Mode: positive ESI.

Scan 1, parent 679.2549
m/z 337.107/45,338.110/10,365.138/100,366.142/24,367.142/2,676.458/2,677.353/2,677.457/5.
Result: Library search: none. Tentative formulas, best first: C40H39O10+, score 0.21. Elutes at 8.8 min.

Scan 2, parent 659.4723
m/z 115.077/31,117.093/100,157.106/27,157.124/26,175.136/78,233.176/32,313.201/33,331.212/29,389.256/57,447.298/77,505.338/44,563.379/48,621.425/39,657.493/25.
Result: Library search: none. Tentative formulas, best first: C36H67O10+, score 0.31. Elutes at 8.9 min.

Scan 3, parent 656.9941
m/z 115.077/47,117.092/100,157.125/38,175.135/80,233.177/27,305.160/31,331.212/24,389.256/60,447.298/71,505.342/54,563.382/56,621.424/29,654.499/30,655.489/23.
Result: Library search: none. Formula: undetermined. By mass alone: 157.125 C9H17O2+. Elutes at 8.9 min.

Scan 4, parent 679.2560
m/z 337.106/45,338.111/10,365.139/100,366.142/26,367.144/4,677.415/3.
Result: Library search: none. Tentative formulas, best first: C40H39O10+, score 0.18. Elutes at 8.9 min.

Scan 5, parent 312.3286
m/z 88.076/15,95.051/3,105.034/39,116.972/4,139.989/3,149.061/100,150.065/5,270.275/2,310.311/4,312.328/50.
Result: The ion is C20H42NO+. This scan alone may not settle the call. Elutes at 8.9 min.

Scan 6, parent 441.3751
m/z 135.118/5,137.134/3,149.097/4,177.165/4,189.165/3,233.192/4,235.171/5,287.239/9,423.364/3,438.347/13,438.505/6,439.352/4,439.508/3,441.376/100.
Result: [M+H]+ of C30H48O2, probably 11-oxo-alpha-amyrin, CC1CCC2(C)CCC3(C)C(=CC(=O)C4C5(C)CCC(O)C(C)(C)C5CCC43C)C2C1C. Elutes at 8.9 min.
Ranked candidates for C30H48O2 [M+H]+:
  11-oxo-alpha-amyrin, CC1CCC2(C)CCC3(C)C(=CC(=O)C4C5(C)CCC(O)C(C)(C)C5CCC43C)C2C1C 0.70
  11-oxo-beta-amyrin, CC1(C)CCC2(C)CCC3(C)C(=CC(=O)C4C5(C)CCC(O)C(C)(C)C5CCC43C)C2C1 0.16
  something else 0.14
Peak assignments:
  441.376 C30H49O2+ precursor
  423.364 C30H47O+
  287.239 C20H31O+
  235.171 C15H23O2+
  233.192 C16H25O+
  189.165 C14H21+
  177.165 C13H21+
  149.097 C10H13O+
  137.134 C10H17+
  135.118 C10H15+

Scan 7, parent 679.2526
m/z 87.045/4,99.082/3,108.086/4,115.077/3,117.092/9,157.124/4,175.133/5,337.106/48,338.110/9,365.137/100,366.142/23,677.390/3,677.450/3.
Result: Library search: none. Tentative formulas, best first: C40H39O10+, score 0.18. Elutes at 9.0 min.

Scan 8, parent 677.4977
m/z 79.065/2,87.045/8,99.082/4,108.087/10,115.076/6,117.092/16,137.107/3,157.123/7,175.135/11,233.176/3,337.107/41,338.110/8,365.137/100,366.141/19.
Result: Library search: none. Tentative formulas, best first: C38H70NaO8+, score 0.08. By mass alone: 87.045 C4H7O2+. Elutes at 9.0 min.

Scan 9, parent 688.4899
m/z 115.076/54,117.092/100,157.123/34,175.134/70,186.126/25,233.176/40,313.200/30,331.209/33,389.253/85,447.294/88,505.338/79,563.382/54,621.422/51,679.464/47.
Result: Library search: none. Formula: undetermined. Elutes at 9.1 min.

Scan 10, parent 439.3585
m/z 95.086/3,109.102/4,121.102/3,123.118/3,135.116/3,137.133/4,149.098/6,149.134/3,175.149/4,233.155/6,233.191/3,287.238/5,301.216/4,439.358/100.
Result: Likely formula C30H46O2 ([M+H]+, ion C30H47O2+). This scan alone may not settle the call. Elutes at 9.1 min.
Ranked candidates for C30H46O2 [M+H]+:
  Olean-12-ene-3,11-dione, CC1(C)CCC2(C)CCC3(C)C(=CC(=O)C4C5(C)CCC(=O)C(C)(C)C5CCC43C)C2C1 0.07
  CC1CCC2(C)CCC3(C)C(=CC(=O)C4C5(C)CCC(=O)C(C)(C)C5CCC43C)C2C1C 0.05
  CC1(CO)CCC2(C)CCC3(C)C(=CC(=O)C4C5(C)CC=CC(C)(C)C5CCC43C)C2C1 0.05
  something else 0.83
Peak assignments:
  439.358 C30H47O2+ precursor
  301.216 C20H29O2+
  287.238 C20H31O+
  233.191 C16H25O+
  233.155 C15H21O2+
  175.149 C13H19+
  149.134 C11H17+
  149.098 C10H13O+
  137.133 C10H17+
  135.116 C10H15+
  123.118 C9H15+
  121.102 C9H13+
  109.102 C8H13+
  95.086 C7H11+

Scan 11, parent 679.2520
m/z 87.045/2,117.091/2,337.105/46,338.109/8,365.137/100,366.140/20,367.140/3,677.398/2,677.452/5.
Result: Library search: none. Tentative formulas, best first: C40H39O10+, score 0.13. Elutes at 9.2 min.

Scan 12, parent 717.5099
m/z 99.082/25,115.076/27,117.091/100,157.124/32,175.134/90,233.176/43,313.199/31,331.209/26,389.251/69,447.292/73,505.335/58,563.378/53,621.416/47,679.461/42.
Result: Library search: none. Tentative formulas, best first: C46H69O6+, score 0.19. Elutes at 9.2 min.

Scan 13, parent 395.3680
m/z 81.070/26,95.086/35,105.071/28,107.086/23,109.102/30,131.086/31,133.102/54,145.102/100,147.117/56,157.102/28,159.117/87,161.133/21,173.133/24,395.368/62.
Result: Ion formula probably C29H47+. Elutes at 9.3 min.
Ranked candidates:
  Ikshusterol, CCC(CCC(C)C1CCC2C3C(O)C=C4CC(O)CCC4(C)C3CCC12C)C(C)C as [M+H-2H2O]+ 0.19
  Stigmast-4-ene-3,6-diol, CCC(CCC(C)C1CCC2C3CC(O)C4=CC(O)CCC4(C)C3CCC12C)C(C)C as [M+H-2H2O]+ 0.04
  CCC(CCC(C)C1CCC2C3C=CC4=CC=CCC4(C)C3CCC12C)C(C)C as [M+H]+ 0.04
  something else 0.73
Peak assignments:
  395.368 C29H47+ precursor
  173.133 C13H17+
  161.133 C12H17+
  159.117 C12H15+
  157.102 C12H13+
  147.117 C11H15+
  145.102 C11H13+
  133.102 C10H13+
  131.086 C10H11+
  109.102 C8H13+
  107.086 C8H11+
  105.071 C8H9+
  95.086 C7H11+
  81.070 C6H9+

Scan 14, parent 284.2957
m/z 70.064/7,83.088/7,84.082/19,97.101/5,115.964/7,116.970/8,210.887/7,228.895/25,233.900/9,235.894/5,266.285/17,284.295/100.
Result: Likely formula C18H37NO ([M+H]+, ion C18H38NO+). Elutes at 9.3 min.

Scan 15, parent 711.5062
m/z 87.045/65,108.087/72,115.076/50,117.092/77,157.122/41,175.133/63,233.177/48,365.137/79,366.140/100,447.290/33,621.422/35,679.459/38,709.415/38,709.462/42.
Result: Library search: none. Formula: undetermined. By mass alone: 87.045 C4H7O2+. Elutes at 9.4 min.

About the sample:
Sample origin: Homo sapiens
MS platform: maXis
Preparation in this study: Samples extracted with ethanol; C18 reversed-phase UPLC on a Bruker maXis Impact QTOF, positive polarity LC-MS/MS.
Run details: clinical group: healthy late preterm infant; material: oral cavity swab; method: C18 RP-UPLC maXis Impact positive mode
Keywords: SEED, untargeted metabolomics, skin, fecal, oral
